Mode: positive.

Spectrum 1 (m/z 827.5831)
767.563(68) (C42H80NaO10+ (loss of C2H4O2)); 768.567(33); 824.494(30); 825.569(56); 827.584(1000) (C44H84NaO12+ precursor)
Best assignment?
Best ion formula, uncertain: C44H84NaO12+. tR 3.2 min.

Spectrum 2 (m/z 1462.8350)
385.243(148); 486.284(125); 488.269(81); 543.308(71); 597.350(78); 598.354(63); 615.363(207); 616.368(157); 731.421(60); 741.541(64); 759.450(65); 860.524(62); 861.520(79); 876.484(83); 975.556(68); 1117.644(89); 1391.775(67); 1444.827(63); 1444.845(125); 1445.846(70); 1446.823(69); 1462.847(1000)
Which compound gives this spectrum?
Neutral losses: H2O to 1444.827. tR 3.2 min.

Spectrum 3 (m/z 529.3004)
109.101(84) (C8H13+); 121.101(92) (C9H13+); 131.085(137) (C10H11+); 133.100(96) (C10H13+); 145.100(134) (C11H13+); 147.118(114) (C11H15+); 155.106(110) (C9H15O2+); 159.116(87) (C12H15+); 201.164(70) (C15H21+); 217.157(92); 229.143(327) (C12H21O4+); 257.188(111) (C18H25O+); 269.173(198) (C15H25O4+); 270.178(70); 275.200(484) (C18H27O2+); 276.206(71); 309.205(296) (C18H29O4+); 349.237(1000) (C21H33O4+); 350.239(248); 367.249(302) (C21H35O5+); 368.251(128); 511.288(175) (C27H43O9+ (loss of H2O))
What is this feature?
Ion C27H45O10+, likely [M+H]+ of C27H44O10; structure open. tR 3.3 min.

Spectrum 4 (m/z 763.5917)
109.101(114) (C8H13+); 119.083(116); 121.101(143) (C9H13+); 131.082(135); 133.100(146) (C10H13+); 135.116(177) (C10H15+); 145.101(166) (C11H13+); 147.118(179); 149.133(164) (C11H17+); 159.115(164); 161.132(164) (C12H17+); 171.116(156) (C13H15+); 175.147(125) (C13H19+); 177.164(143) (C13H21+); 215.180(134) (C16H23+); 221.155(152) (C14H21O2+); 275.202(129) (C18H27O2+); 317.242(151); 709.554(172); 745.580(573) (C42H81O10+ (loss of H2O)); 746.583(136); 763.592(1000) (C42H83O11+ precursor)
Best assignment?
Best ion formula, uncertain: C42H83O11+. tR 3.0 min.
Chance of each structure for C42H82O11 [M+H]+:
Caylobolide a, CCCCC(C)C1CC(O)CCCC(O)CC(O)CC(O)CCCC(O)CCCC(O)CCCC(O)CCCC(O)CCCC(O)CC(C)CC(=O)O1 (0.16)
not listed (0.84)

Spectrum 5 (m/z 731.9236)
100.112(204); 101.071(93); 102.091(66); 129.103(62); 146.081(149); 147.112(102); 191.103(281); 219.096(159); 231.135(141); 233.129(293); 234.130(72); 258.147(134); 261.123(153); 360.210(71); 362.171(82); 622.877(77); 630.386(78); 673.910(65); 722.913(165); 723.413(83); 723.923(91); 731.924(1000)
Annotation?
Low-mass fragments fit 147.112 C6H15N2O2+, 146.081 C6H12NO3+, 129.103 C6H13N2O+, 101.071 C4H9N2O+, 100.112 C6H14N+. tR 3.2 min.

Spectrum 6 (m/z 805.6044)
109.101(89) (C8H13+); 121.101(112) (C9H13+); 123.117(79) (C9H15+); 133.101(101) (C10H13+); 135.117(213) (C10H15+); 145.101(76) (C11H13+); 147.117(122) (C11H15+); 149.133(97) (C11H17+); 159.117(100) (C12H15+); 161.132(131) (C12H17+); 175.148(154) (C13H19+); 187.148(77) (C14H19+); 239.177(77); 275.200(188) (C18H27O2+); 293.211(113) (C18H29O3+); 655.529(94) (C42H71O5+); 751.572(87) (C44H79O9+ (loss of 3 H2O)); 769.580(176) (C44H81O10+ (loss of 2 H2O)); 770.583(83); 787.592(354) (C44H83O11+ (loss of H2O)); 788.595(165); 805.603(1000) (C44H85O12+ precursor)
Identity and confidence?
Best ion formula, uncertain: C44H85O12+. tR 3.4 min.

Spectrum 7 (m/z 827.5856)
374.259(5); 767.562(57) (C42H80NaO10+ (loss of C2H4O2)); 768.566(32); 769.571(5); 807.602(5); 825.564(11); 827.586(1000) (C44H84NaO12+ precursor)
What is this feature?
Best ion formula, uncertain: C44H84NaO12+. tR 3.4 min.

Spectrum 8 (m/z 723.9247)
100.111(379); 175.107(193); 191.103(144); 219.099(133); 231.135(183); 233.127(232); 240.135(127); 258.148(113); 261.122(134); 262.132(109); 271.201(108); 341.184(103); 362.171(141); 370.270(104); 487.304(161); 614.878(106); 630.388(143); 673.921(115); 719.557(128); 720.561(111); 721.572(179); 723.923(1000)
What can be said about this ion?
Low-mass fragments fit 100.111 C6H14N+. tR 3.3 min.

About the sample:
Organism or sample type: Cyanobacteria
Acquired on: maXis
Study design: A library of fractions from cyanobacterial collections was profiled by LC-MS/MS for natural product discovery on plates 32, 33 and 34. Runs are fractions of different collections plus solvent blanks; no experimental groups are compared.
Study: Cyanobacteria Plate 32 33 34
Repository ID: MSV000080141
